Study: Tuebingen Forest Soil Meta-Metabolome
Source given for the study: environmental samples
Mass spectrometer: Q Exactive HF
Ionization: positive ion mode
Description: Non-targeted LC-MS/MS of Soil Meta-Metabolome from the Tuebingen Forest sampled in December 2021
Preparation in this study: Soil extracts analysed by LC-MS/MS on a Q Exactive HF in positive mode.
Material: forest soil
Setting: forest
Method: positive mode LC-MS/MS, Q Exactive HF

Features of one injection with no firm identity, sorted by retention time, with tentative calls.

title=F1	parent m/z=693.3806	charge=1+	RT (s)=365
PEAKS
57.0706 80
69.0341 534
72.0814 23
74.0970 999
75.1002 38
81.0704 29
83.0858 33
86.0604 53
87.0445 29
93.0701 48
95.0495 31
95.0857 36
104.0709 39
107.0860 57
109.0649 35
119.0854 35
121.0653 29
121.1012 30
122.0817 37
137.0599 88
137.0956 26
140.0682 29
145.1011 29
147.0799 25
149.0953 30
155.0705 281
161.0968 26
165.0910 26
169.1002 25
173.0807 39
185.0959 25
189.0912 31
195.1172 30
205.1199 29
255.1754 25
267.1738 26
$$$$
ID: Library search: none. No formula scored well. Low-mass fragments fit 155.0705 C8H11O3+, 137.0599 C8H9O2+, 107.0860 C8H11+.

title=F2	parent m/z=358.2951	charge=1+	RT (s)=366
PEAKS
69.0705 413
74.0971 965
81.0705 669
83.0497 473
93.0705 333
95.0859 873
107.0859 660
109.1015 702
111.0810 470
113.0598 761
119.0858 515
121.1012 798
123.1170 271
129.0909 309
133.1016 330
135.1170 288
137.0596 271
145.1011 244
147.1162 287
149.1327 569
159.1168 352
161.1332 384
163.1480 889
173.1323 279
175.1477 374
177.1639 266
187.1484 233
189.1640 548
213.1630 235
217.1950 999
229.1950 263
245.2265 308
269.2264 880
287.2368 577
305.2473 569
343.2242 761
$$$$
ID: Ion formula C20H40NO4+; adduct and structure open. Estimated probability 0.99.

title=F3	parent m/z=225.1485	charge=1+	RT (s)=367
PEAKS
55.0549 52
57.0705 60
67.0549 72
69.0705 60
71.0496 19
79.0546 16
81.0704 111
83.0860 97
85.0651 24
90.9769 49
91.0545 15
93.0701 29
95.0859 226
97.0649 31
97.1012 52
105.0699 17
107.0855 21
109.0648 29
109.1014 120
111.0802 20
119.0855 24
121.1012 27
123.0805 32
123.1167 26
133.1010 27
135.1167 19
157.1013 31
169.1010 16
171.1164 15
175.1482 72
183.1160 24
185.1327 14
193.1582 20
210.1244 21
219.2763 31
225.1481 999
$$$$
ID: Fragments: 109.1014 C8H13+, 95.0859 C7H11+. Ion C13H21O3+, likely [M+H]+ of C13H20O3; structure open. Estimated probability 0.85.
Candidates for C13H20O3 [M+H]+, with the chance of each: Furfuryl octanoate, CCCCCCCC(=O)OCc1ccco1: 0.16; none of these: 0.84

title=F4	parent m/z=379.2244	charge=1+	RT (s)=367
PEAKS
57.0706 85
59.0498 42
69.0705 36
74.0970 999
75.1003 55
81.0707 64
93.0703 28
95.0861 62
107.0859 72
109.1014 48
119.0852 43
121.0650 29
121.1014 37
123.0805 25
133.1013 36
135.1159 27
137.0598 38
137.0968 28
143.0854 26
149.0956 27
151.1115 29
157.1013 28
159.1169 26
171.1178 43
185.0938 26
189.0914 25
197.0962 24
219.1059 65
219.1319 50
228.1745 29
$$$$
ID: Ion formula C20H36KO4+; adduct and structure open. Another ion of the same compound would help confirm this. Much of the strong signal is not assigned to this ion.

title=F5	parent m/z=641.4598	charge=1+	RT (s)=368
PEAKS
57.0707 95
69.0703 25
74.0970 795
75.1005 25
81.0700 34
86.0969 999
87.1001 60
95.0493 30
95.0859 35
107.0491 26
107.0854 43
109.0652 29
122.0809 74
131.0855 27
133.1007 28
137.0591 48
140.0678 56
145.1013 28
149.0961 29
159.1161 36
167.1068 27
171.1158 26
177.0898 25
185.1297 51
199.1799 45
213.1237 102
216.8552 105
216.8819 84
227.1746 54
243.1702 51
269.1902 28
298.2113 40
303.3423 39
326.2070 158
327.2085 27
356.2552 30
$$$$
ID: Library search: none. No formula scored well. Low-mass fragments fit 122.0809 C4H12NO3+, 86.0969 C5H12N+. Often a marker: 86.0969 (leucine or isoleucine immonium); isomers are possible.

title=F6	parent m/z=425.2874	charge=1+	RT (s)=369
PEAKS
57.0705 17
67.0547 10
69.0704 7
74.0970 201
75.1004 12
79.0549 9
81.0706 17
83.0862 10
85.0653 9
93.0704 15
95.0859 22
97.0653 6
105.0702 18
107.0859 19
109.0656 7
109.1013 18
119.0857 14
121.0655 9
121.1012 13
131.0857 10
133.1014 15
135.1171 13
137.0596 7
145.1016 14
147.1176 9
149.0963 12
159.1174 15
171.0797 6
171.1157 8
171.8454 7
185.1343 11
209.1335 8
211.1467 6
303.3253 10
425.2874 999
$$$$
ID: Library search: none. No formula scored well. Low-mass fragments fit 107.0859 C8H11+, 105.0702 C8H9+, 95.0859 C7H11+.

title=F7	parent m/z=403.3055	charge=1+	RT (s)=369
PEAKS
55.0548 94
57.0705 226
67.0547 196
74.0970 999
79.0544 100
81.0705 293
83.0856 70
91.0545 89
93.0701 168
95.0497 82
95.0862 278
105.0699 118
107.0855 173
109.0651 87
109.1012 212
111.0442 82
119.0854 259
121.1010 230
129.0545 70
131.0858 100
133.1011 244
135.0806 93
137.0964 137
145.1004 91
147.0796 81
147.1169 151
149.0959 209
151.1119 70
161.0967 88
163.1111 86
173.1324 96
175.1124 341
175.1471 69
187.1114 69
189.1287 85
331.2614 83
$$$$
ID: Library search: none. No formula scored well. Low-mass fragments fit 149.0959 C10H13O+, 119.0854 C9H11+, 109.1012 C8H13+.

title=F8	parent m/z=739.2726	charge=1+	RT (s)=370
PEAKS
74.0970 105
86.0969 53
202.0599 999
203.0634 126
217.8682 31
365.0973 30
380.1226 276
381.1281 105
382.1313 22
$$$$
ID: Ion formula probably C40H44NaO12+. Estimated probability 0.51.

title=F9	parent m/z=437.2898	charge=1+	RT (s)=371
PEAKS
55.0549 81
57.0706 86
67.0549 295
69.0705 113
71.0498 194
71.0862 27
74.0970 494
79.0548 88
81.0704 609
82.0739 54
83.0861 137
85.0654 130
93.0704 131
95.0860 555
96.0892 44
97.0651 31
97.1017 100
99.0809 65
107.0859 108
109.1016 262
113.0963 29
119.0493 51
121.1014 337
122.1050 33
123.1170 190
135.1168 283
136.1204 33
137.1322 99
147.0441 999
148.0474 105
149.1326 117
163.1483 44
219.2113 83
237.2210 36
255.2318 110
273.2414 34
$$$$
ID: Fragment formulas: 147.0441 C9H7O2+, 95.0860 C7H11+, 81.0704 C6H9+, 67.0549 C5H7+. Ion C25H41O6+, likely [M+H]+ of C25H40O6; structure open. Estimated probability 0.84.

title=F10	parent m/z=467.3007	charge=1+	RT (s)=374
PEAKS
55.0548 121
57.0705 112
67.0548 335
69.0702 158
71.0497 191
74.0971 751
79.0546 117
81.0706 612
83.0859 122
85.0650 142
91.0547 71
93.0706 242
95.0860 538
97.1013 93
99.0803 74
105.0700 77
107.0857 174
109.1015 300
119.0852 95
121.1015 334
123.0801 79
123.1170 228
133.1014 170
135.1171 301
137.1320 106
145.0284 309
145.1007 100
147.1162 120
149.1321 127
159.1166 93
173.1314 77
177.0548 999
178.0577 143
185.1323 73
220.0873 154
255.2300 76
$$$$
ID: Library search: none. No formula scored well. Low-mass fragments fit 109.1015 C8H13+, 95.0860 C7H11+, 71.0497 C4H7O+.

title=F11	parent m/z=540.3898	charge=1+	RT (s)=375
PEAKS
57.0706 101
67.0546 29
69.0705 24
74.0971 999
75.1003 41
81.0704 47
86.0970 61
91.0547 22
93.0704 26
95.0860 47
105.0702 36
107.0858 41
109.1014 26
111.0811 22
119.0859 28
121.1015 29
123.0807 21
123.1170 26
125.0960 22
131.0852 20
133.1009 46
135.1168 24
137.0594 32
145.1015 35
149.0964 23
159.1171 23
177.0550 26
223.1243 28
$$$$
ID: Ion formula probably C30H54NO7+. The call may need more than this one scan. Estimated probability 0.64.

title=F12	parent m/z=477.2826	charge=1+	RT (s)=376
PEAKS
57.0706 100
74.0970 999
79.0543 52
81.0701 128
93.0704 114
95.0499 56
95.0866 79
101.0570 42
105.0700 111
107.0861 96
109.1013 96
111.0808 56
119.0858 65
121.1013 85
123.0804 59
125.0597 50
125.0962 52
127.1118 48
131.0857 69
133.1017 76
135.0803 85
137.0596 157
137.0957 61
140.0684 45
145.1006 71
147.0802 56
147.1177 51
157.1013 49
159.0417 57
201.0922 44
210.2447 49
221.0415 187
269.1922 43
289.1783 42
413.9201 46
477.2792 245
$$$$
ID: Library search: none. No formula scored well. Low-mass fragments fit 105.0700 C8H9+, 93.0704 C7H9+, 81.0701 C6H9+.

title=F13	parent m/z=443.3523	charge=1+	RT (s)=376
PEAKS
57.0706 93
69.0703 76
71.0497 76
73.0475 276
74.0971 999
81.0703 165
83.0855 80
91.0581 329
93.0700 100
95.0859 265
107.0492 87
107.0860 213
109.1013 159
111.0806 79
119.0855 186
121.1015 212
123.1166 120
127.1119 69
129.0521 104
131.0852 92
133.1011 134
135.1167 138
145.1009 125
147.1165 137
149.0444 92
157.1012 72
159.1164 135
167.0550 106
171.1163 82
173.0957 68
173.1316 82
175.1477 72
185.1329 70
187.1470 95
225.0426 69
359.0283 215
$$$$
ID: Ion formula C29H47O3+; adduct and structure open. Much of the strong signal is not assigned to this ion.

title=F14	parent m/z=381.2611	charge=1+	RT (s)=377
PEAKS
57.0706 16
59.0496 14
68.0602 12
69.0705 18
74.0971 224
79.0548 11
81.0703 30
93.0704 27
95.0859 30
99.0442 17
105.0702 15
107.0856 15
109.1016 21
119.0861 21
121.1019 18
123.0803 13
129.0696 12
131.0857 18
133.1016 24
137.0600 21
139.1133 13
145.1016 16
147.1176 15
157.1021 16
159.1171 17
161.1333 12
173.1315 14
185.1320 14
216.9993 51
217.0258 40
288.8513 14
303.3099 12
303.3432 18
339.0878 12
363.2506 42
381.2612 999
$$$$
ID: Ion formula probably C20H38NaO5+. Another ion of the same compound would help confirm this.

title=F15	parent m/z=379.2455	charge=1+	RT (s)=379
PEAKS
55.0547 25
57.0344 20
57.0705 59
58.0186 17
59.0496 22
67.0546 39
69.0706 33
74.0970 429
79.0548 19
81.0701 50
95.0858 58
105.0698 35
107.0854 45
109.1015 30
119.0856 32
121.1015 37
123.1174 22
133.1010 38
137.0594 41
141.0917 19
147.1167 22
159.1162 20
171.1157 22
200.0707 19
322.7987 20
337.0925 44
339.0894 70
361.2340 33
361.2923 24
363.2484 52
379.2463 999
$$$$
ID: Ion formula probably C20H36NaO5+. Another ion of the same compound would help confirm this.

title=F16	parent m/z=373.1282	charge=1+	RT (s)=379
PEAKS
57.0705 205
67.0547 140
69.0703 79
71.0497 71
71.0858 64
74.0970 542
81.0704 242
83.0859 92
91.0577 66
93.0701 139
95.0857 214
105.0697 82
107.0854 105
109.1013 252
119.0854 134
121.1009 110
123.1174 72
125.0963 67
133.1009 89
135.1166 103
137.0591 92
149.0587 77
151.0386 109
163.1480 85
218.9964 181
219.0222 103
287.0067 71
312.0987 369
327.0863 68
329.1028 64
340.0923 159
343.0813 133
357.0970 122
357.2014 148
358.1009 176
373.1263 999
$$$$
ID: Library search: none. No formula scored well. Mass differences fit C2H6O to 327.0863. Low-mass fragments fit 109.1013 C8H13+, 81.0704 C6H9+, 74.0970 C4H12N+.
